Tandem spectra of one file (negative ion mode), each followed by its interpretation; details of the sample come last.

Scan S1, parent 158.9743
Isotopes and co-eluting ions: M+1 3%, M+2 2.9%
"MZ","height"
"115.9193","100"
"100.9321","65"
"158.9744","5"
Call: Likely inorganic or metal-containing ion. Eluted at 16.9 min. Energy setting: 21.5.

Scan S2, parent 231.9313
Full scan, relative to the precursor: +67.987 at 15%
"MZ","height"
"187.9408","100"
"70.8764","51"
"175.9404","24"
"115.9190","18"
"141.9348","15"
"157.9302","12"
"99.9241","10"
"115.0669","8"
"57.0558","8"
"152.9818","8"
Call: Likely inorganic or metal-containing ion. Eluted at 16.8 min. Energy setting: 21.5.

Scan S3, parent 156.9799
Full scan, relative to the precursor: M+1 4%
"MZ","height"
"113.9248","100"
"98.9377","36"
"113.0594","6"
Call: Likely inorganic or metal-containing ion. Eluted at 16.9 min. Energy setting: 21.5.

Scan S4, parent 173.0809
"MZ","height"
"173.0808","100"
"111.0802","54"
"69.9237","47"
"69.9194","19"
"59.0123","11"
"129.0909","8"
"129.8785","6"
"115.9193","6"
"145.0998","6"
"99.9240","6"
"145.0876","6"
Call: Likely inorganic or metal-containing ion. This scan alone may not settle the call. Eluted at 16.9 min. Energy setting: 21.5.

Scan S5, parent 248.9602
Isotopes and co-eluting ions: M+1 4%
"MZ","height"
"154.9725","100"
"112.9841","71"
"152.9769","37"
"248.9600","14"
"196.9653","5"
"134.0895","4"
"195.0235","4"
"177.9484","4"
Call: Likely inorganic or metal-containing ion. Eluted at 16.8 min. Energy setting: 21.5.

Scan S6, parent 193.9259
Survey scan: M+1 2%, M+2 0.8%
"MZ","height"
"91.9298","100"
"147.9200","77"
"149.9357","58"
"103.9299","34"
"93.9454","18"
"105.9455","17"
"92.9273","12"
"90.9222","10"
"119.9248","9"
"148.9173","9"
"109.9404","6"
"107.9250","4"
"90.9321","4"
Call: Likely inorganic or metal-containing ion. Eluted at 16.9 min. Energy setting: 21.5.

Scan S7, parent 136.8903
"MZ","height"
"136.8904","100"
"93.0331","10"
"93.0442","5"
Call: Likely inorganic or metal-containing ion. This scan alone may not settle the call. Eluted at 16.9 min. Energy setting: 21.5.

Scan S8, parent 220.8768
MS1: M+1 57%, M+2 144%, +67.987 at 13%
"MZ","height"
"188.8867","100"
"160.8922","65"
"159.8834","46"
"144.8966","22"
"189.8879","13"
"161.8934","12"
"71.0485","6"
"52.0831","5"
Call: Likely inorganic or metal-containing ion. Eluted at 16.9 min. Energy setting: 21.5.

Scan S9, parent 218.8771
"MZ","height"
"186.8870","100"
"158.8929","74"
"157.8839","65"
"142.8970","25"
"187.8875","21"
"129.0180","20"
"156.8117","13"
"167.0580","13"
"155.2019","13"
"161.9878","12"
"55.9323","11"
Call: Likely inorganic or metal-containing ion. Eluted at 16.9 min. Energy setting: 21.5.

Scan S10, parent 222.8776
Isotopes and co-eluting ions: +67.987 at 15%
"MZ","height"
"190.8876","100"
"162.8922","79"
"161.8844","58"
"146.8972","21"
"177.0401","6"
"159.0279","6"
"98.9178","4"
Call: Likely inorganic or metal-containing ion. Eluted at 16.9 min. Energy setting: 21.5.

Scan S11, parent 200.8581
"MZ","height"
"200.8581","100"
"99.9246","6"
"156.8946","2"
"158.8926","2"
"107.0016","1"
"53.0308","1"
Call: Likely inorganic or metal-containing ion. Eluted at 16.9 min. Energy setting: 21.5.

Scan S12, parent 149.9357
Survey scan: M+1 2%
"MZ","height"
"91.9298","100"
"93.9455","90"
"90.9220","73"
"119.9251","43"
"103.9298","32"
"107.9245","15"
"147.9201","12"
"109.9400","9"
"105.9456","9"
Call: Likely inorganic or metal-containing ion. Eluted at 16.8 min. Energy setting: 21.5.

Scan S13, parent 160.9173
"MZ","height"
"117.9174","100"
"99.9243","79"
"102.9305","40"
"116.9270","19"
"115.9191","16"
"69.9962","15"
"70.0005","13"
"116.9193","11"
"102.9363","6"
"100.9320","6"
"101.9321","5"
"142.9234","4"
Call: Likely inorganic or metal-containing ion. The spectrum may be mixed. Eluted at 16.8 min. Energy setting: 21.5.

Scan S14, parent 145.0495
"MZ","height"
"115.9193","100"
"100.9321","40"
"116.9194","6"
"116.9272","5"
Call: Likely inorganic or metal-containing ion. The spectrum may be mixed. Eluted at 16.9 min. Energy setting: 21.5.

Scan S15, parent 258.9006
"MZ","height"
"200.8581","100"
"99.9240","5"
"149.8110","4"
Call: Likely inorganic or metal-containing ion. This scan alone may not settle the call. Eluted at 16.8 min. Energy setting: 21.5.

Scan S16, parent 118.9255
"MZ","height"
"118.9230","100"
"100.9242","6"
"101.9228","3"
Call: Likely inorganic or metal-containing ion. This scan alone may not settle the call. The spectrum may be mixed. Eluted at 16.8 min. Energy setting: 21.5.

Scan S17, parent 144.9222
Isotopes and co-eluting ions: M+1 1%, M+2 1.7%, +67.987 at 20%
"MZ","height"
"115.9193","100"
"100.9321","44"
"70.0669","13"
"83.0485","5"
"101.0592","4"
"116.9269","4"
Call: Likely inorganic or metal-containing ion. Eluted at 16.8 min. Energy setting: 21.5.

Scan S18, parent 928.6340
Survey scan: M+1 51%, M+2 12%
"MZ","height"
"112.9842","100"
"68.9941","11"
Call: Best ion formula, uncertain: C48H91NNaO14-. This ion alone may not settle the call. Eluted at 16.8 min. Energy setting: 21.5.

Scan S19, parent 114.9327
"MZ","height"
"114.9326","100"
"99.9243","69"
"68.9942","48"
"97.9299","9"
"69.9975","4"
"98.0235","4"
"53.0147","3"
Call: Likely inorganic or metal-containing ion. This scan alone may not settle the call. Eluted at 16.9 min. Energy setting: 21.5.

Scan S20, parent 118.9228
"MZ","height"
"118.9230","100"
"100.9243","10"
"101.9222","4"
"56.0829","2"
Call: Likely inorganic or metal-containing ion. This scan alone may not settle the call. The spectrum may be mixed. Eluted at 16.9 min. Energy setting: 21.5.

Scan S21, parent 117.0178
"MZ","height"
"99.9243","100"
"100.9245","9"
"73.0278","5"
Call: Likely inorganic or metal-containing ion. This scan alone may not settle the call. The spectrum may be mixed. Eluted at 16.9 min. Energy setting: 21.5.

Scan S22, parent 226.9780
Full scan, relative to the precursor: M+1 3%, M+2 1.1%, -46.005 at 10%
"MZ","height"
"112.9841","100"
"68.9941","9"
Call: Likely inorganic or metal-containing ion. This scan alone may not settle the call. Eluted at 16.8 min. Energy setting: 21.5.

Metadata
Sample origin: Solanum lycopersicum
Mass spectrometer: Thermo Q Exactive Plus Orbitrap
Study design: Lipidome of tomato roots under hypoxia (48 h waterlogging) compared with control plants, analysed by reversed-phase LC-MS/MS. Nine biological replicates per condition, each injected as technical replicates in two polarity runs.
Treatment: hypoxia (48 h waterlogging)
Strain: Moneymaker
Method: C30 reversed phase, negative mode
Extract: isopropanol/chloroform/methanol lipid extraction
Material: roots
Title: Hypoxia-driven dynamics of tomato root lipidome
